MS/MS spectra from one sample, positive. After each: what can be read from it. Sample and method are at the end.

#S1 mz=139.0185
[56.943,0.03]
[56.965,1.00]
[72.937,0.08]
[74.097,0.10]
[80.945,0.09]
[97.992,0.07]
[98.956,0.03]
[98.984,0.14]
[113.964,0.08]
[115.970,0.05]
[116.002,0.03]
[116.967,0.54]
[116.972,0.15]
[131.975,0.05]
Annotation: Reads as inorganic or metal-containing ion. Eluted at 9.0 min.

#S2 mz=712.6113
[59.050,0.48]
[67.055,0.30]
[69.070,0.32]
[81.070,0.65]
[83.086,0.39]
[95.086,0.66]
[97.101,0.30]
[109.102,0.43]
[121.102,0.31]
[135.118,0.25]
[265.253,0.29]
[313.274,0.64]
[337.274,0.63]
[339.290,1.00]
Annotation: Likely formula C42H78O7 ([M+NH4]+, ion C42H82NO7+). Eluted at 7.4 min.
Candidates for C42H78O7 [M+NH4]+, with the chance of each: CCCCCCCCC=CCCCCCCCC(=O)OCC(CO)OC(CO)COC(=O)CCCCCCCC=CCCCCCCCC, p=0.07; CCCCCCCCC=CCCCCCCCC(=O)OCC(O)COCC(O)COC(=O)CCCCCCCC=CCCCCCCCC, p=0.06; something else, p=0.87
Annotated peaks: m/z 339.290 C21H39O3+; m/z 337.274 C21H37O3+; m/z 313.274 C19H37O3+; m/z 265.253 C18H33O+; m/z 135.118 C10H15+; m/z 121.102 C9H13+; m/z 109.102 C8H13+; m/z 97.101 C7H13+; m/z 95.086 C7H11+; m/z 83.086 C6H11+; m/z 81.070 C6H9+; m/z 69.070 C5H9+; m/z 67.055 C5H7+; m/z 59.050 C3H7O+

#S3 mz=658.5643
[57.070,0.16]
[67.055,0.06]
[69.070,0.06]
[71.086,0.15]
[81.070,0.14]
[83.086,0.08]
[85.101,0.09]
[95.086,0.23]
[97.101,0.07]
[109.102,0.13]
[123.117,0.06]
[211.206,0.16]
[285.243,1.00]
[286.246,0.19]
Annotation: Likely formula C38H72O7 ([M+NH4]+, ion C38H76NO7+). Eluted at 6.8 min.
Annotated peaks: m/z 285.243 C17H33O3+; m/z 211.206 C14H27O+; m/z 123.117 C9H15+; m/z 109.102 C8H13+; m/z 97.101 C7H13+; m/z 95.086 C7H11+; m/z 85.101 C6H13+; m/z 83.086 C6H11+; m/z 81.070 C6H9+; m/z 71.086 C5H11+; m/z 69.070 C5H9+; m/z 67.055 C5H7+; m/z 57.070 C4H9+

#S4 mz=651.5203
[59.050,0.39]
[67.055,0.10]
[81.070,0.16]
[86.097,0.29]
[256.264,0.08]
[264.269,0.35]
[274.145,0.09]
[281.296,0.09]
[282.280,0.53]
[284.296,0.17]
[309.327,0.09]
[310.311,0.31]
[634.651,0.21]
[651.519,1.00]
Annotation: Low-mass fragments fit 86.097 C5H12N+, 81.070 C6H9+, 67.055 C5H7+, 59.050 C3H7O+. Commonly read as 86.097 (leucine or isoleucine immonium), though other structures fit. Eluted at 7.0 min.

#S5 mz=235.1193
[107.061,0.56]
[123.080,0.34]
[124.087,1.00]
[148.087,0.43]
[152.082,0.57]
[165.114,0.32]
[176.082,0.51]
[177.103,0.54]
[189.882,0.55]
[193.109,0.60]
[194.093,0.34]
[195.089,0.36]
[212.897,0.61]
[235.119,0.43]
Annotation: Ion formula probably C11H15N4O2+. Eluted at 7.2 min.
Annotated peaks: m/z 235.119 C11H15N4O2+ precursor; m/z 195.089 C8H11N4O2+ (C3H4 lost); m/z 194.093 C9H12N3O2+ (C2H3N lost); m/z 193.109 C9H13N4O+ (C2H2O lost); m/z 177.103 C10H13N2O+ (CH2N2O lost); m/z 176.082 C9H10N3O+ (C2H5NO lost); m/z 165.114 C8H13N4+ (C3H2O2 lost); m/z 152.082 C7H10N3O+ (C4H5NO lost); m/z 148.087 C8H10N3+ (C3H5NO2 lost); m/z 124.087 C6H10N3+; m/z 123.080 C6H9N3+•; m/z 107.061 C6H7N2+

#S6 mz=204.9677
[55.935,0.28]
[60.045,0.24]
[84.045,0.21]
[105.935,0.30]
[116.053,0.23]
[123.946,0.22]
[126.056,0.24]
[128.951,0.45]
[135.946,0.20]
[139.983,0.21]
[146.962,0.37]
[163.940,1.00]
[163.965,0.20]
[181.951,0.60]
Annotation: Reads as inorganic or metal-containing ion. Eluted at 8.2 min.

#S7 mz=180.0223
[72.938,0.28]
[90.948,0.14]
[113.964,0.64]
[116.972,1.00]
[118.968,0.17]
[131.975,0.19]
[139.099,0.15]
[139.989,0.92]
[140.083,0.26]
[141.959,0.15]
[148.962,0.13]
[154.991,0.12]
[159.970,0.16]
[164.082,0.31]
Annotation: No annotation. Eluted at 6.0 min.

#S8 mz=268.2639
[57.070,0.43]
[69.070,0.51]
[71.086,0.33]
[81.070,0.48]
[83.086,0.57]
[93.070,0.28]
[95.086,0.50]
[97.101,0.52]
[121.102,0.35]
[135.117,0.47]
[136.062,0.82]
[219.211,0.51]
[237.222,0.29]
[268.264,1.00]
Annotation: Ion formula probably C17H34NO+. Eluted at 5.5 min.
Annotated peaks: m/z 268.264 C17H34NO+ precursor; m/z 237.222 C16H29O+ (CH5N lost); m/z 219.211 C16H27+ (CH7NO lost); m/z 135.117 C10H15+; m/z 121.102 C9H13+; m/z 97.101 C7H13+; m/z 95.086 C7H11+; m/z 93.070 C7H9+; m/z 83.086 C6H11+; m/z 81.070 C6H9+; m/z 71.086 C5H11+; m/z 69.070 C5H9+; m/z 57.070 C4H9+

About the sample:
Organism or sample type: Mus musculus
Mass spectrometer: Q-Exactive
Study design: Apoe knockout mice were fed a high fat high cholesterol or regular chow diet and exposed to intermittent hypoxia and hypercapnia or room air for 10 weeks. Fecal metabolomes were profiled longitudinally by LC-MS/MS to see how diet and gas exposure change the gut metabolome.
Genotype: Apoe knockout
Material: feces
Study: ApoEKO IHC mousegut
Accession: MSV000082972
